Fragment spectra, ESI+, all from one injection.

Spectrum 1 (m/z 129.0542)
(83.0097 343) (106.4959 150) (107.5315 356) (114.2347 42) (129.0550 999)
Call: Ion formula probably C6H9O3+. A better scan would help confirm this. It comes off at 69 s.

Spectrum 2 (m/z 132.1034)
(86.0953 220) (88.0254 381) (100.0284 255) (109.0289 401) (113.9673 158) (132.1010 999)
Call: Composition C6H14NO2+; not identified further. A better scan would help confirm this. It comes off at 183 s.

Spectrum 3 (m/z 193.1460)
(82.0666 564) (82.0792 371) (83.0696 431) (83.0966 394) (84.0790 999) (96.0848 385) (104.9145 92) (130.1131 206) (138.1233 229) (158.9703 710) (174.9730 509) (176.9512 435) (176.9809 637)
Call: Unassigned. It comes off at 282 s.

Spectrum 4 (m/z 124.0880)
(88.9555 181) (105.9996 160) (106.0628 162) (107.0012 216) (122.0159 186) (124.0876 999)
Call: Ion formula probably C6H10N3+. A better scan would help confirm this. It comes off at 384 s.

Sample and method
Organism or sample type: Homo sapiens
Instrument: maXis
Preparation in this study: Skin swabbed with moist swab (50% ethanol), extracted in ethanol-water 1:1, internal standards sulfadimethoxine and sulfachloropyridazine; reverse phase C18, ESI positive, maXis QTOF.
Run details: material: facial skin swab; method: C18 reverse phase, ESI positive, maXis; extract: ethanol-water 1:1; clinical group: healthy
Study: Shiseido skin samples
